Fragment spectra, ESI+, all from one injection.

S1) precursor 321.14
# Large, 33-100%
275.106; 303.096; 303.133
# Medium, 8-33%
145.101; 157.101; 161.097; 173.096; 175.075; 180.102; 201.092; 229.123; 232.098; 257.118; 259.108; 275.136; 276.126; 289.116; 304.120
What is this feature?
Reads as calcium adduct ion (CaC11H27N3O3S+). Observed at 2.4 min.

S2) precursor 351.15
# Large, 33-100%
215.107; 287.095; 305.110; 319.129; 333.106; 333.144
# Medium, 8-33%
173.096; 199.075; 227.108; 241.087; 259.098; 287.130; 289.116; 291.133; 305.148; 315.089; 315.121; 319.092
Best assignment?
Reads as metal adduct ion. Observed at 2.6 min.

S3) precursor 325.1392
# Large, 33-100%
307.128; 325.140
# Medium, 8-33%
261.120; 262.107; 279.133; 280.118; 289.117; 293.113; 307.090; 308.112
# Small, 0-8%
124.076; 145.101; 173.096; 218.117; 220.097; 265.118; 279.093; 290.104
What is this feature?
Small ions: 145.101 C11H13+, 124.076 C7H10NO+. Formula: undetermined. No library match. Observed at 2.4 min.

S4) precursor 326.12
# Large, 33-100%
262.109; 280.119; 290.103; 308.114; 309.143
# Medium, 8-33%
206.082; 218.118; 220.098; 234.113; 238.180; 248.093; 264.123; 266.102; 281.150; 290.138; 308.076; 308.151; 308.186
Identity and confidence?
Formula: undetermined. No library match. Observed at 2.7 min.

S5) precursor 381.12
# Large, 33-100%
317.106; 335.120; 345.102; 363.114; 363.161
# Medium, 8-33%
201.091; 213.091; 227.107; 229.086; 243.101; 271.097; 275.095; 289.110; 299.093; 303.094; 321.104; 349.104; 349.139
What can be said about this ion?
Formula: undetermined. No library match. Observed at 2.6 min.

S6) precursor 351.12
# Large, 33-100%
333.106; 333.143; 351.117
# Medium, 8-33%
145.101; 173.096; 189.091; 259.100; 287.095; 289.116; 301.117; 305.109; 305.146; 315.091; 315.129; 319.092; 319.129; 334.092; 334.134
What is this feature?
Small ions: 145.101 C11H13+. Formula: undetermined. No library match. Observed at 2.5 min.

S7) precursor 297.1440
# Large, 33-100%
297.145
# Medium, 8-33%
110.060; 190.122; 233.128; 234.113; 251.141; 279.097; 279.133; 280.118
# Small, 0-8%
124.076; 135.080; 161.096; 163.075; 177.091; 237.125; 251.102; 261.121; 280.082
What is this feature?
Small ions: 135.080 C9H11O+, 124.076 C7H10NO+, 110.060 C6H8NO+. Formula: undetermined. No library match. Observed at 2.6 min.

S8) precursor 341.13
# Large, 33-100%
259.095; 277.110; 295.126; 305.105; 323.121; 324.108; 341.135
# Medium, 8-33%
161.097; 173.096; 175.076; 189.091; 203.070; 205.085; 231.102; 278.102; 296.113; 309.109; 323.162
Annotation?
Formula: undetermined. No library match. Observed at 2.7 min.

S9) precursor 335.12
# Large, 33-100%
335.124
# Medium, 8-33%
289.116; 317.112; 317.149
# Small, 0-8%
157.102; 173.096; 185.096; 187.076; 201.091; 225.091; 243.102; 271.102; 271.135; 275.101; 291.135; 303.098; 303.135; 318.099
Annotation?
Small ions: 157.102 C12H13+. Formula: undetermined. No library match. Observed at 2.4 min.

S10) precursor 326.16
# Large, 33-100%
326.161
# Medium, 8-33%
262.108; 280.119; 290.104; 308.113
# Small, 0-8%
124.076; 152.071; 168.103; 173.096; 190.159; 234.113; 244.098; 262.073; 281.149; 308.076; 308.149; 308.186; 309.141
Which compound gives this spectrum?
Small ions: 152.071 C8H10NO2+, 124.076 C7H10NO+. Formula: undetermined. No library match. Observed at 2.4 min.

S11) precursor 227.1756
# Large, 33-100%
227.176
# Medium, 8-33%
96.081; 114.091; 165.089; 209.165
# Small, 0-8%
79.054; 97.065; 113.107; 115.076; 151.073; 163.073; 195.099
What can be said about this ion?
The ion at 114.091 would be the monomer if this is a proton-bound dimer. Small ions: 114.091 C6H12NO+, 113.107 C6H13N2+, 96.081 C6H10N+, 79.054 C6H7+. Formula: undetermined. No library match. Observed at 2.4 min.

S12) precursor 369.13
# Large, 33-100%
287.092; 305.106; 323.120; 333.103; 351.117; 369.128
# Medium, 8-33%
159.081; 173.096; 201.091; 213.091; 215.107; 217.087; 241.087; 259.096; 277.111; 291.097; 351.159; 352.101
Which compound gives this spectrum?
Formula: undetermined. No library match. Observed at 2.3 min.

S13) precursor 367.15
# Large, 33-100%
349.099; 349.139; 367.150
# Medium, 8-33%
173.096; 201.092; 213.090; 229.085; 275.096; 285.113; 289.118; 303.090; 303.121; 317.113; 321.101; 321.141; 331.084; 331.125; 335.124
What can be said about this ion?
Formula: undetermined. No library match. Observed at 2.6 min.

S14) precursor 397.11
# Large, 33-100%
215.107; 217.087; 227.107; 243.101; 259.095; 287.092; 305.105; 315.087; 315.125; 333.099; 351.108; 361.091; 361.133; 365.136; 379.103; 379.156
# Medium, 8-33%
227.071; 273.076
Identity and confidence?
Reads as calcium adduct ion (CaC16H25N2O5S+). This scan alone may not settle the call. Observed at 2.7 min.

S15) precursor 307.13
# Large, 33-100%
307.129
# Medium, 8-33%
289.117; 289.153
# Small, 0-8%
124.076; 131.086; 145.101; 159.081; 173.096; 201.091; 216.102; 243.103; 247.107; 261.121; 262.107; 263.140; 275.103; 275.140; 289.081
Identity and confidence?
Small ions: 145.101 C11H13+, 131.086 C10H11+, 124.076 C7H10NO+. Formula: undetermined. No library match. Observed at 2.6 min.

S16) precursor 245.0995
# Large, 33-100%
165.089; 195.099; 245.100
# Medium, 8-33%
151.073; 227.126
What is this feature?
Formula: undetermined. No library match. Observed at 2.7 min.

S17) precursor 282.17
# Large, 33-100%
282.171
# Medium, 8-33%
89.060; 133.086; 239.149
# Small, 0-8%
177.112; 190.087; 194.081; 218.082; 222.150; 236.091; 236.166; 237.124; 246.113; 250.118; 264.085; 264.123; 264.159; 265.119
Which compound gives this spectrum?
Small ions: 133.086 C6H13O3+, 89.060 C4H9O2+. Often a marker: 133.086 (polyethylene glycol unit), 89.060 (polyethylene glycol unit); isomers are possible. Formula: undetermined. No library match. Observed at 2.4 min.

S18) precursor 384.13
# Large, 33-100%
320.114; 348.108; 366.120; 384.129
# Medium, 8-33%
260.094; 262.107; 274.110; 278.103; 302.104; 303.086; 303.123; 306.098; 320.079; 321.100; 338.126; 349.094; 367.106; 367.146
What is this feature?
Formula: undetermined. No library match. Observed at 2.5 min.

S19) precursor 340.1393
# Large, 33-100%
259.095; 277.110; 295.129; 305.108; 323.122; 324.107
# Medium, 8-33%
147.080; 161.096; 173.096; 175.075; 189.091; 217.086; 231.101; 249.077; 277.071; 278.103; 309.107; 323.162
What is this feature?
Formula: undetermined. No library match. Observed at 2.5 min.

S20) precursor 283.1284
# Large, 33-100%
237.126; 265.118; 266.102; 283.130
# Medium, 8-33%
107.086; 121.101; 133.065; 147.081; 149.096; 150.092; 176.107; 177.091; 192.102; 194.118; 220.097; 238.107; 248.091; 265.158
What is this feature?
Small ions: 150.092 C9H12NO+, 149.096 C10H13O+, 121.101 C9H13+, 107.086 C8H11+. Formula: undetermined. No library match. Observed at 2.6 min.

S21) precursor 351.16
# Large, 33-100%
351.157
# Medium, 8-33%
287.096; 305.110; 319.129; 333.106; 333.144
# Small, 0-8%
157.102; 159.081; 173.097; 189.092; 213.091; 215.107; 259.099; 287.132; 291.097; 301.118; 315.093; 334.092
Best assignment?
Small ions: 157.102 C12H13+. Formula: undetermined. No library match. Observed at 2.5 min.

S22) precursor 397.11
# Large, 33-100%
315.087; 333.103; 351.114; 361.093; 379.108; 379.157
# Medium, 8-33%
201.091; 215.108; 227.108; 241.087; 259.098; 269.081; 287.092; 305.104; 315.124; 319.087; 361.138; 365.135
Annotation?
Reads as calcium adduct ion (CaC16H25N2O5S+). This scan alone may not settle the call. Observed at 2.4 min.

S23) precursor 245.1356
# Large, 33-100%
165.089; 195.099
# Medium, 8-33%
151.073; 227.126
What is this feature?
Formula: undetermined. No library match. Observed at 2.6 min.

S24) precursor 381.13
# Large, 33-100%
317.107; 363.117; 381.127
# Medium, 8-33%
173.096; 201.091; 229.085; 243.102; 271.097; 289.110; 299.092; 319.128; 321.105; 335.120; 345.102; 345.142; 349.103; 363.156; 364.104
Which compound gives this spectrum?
Formula: undetermined. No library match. Observed at 2.4 min.

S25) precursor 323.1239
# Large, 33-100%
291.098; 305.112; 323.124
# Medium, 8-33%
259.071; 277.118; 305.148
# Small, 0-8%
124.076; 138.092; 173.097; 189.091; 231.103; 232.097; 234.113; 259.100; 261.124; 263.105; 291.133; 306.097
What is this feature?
Small ions: 138.092 C8H12NO+, 124.076 C7H10NO+. Formula: undetermined. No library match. Observed at 2.7 min.

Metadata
Source given for the study: environmental samples
Mass spectrometer: Q Exactive
Run details: latitude and longitude as deposited: 34.85 N, 121.40 W; method: C18 reverse phase, positive ESI, Q Exactive
Title: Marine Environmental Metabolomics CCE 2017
